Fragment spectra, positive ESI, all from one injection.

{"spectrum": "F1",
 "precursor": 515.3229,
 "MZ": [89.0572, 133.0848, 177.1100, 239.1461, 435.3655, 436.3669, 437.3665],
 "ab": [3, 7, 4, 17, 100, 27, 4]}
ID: Precursor loses SO3 to 435.3655. Fragment formulas: 435.3655 C24H51O6+, 239.1461 C14H23OS+, 133.0848 C6H13O3+. [M+H]+ of C24H50O9S; a weak lead is CCCCCCCCCCCCCCOCCOCCOCCOCCOCCOS(=O)(=O)O or something close to it. Likely class: Organic sulfuric acids and derivatives. (p = 0.62). It comes off at 6.8 min.
Structure candidates for C24H50O9S [M+H]+, most likely first: CCCCCCCCCCCCCCOCCOCCOCCOCCOCCOS(=O)(=O)O: 62%; none of these: 38%

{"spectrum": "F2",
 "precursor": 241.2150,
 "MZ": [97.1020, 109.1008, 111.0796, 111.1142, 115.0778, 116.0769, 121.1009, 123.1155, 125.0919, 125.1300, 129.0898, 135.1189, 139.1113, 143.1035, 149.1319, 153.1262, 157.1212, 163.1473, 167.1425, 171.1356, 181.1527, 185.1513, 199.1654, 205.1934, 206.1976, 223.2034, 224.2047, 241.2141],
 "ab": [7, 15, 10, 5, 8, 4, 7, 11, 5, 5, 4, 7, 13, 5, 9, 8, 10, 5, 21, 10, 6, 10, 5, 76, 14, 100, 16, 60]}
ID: Precursor loses H2O to 223.2034, 2 H2O to 205.1934. Likely formula C15H28O2 ([M+H]+, ion C15H29O2+). (p = 0.93). It comes off at 6.9 min.

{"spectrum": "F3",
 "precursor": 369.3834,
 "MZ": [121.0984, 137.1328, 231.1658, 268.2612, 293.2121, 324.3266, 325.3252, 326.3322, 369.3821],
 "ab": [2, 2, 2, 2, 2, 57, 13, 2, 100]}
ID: Precursor loses C2H7N to 324.3266. [M+H]+ of C23H48N2O; a weak lead is Stearamidopropyl dimethylamine, CCCCCCCCCCCCCCCCCC(=O)NCCCN(C)C or something close to it. This scan alone may not settle the call. (p = 0.63). It comes off at 6.8 min.
Structure candidates for C23H48N2O [M+H]+, most likely first: Stearamidopropyl dimethylamine, CCCCCCCCCCCCCCCCCC(=O)NCCCN(C)C: 63%; N-[3-(dimethylamino)propyl]-16-methylheptadecanamide, CC(C)CCCCCCCCCCCCCCC(=O)NCCCN(C)C: 5%; none of these: 32%

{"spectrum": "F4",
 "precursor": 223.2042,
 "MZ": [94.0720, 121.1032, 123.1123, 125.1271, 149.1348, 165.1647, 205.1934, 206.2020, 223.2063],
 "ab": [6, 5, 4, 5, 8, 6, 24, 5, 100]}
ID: Precursor loses H2O to 205.1934. Likely formula C15H26O ([M+H]+, ion C15H27O+). This scan alone may not settle the call. (p = 0.76). It comes off at 6.9 min.
Structure candidates for C15H26O [M+H]+, most likely first: Guaiol(-), CC1CCC(C(C)(C)O)CC2=C1CCC2C: 35%; 8beta-Presilphiperfolanol, CC1CCC2C(C)(C)CC3(C)CCC1C23O: 3%; 1,3,3,7-tetramethyltricyclo[5.3.1.04,11]undecan-11-ol, CC1(C)CC2(C)CCCC3(C)CCC1C32O: 3%; none of these: 59%

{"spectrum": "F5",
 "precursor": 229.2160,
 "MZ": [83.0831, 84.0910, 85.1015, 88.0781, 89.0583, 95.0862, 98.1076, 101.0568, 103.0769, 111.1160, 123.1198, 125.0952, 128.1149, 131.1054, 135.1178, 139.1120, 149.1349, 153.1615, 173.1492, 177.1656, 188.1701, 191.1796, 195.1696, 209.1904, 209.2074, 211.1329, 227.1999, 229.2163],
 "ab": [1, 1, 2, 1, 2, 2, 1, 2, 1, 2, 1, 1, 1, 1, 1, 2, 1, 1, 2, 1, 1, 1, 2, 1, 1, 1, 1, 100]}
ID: Peaks explained: 111.1160 C8H15+, 85.1015 C6H13+. The ion is C14H29O2+. It comes off at 6.9 min.

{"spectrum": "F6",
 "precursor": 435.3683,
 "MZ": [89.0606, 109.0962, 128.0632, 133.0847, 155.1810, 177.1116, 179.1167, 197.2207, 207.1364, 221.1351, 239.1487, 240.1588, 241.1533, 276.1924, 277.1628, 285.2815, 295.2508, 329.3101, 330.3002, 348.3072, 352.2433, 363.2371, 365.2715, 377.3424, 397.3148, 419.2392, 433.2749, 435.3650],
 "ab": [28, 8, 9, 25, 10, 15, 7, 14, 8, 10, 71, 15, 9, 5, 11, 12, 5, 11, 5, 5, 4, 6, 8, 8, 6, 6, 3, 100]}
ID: Peaks explained: 239.1487 C10H23O6+, 207.1364 C13H19O2+. Likely formula C24H50O6 ([M+H]+, ion C24H51O6+). (p = 0.74). It comes off at 6.8 min.
Structure candidates for C24H50O6 [M+H]+, most likely first: CCCCCCCCCCCCCCOCCOCCOCCOCCOCCO: 38%; none of these: 62%

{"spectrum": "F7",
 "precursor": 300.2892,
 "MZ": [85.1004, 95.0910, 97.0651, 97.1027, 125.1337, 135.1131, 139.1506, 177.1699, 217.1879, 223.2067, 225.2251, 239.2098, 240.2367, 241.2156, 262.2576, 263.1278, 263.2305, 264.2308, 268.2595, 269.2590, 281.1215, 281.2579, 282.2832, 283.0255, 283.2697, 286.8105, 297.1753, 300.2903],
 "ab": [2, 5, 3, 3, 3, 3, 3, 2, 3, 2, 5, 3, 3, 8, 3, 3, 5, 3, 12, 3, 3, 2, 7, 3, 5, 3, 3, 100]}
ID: Precursor loses C3H9N to 241.2156. The ion is C18H38NO2+. It comes off at 6.8 min.

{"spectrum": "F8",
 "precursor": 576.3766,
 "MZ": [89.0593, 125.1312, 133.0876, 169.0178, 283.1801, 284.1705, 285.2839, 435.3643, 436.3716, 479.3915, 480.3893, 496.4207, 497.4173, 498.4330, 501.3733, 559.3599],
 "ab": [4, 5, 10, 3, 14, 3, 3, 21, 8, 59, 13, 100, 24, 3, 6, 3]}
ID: Precursor loses SO3 to 496.4207. Fragments: 480.3893 C25H54NO7+, 479.3915 C26H55O7+, 435.3643 C24H51O6+. Ion formula probably C26H58NO10S+. It comes off at 6.9 min.

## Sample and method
Organism or sample type: Homo sapiens
Mass spectrometer: maXis
Preparation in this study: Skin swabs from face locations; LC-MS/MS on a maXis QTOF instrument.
Time: day 14, 24 hours after use
Material: facial skin swab
Treatment: Colgate facial cleanser
Project: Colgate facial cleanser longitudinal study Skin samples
Keywords: Facial cleanser, skin, temporal
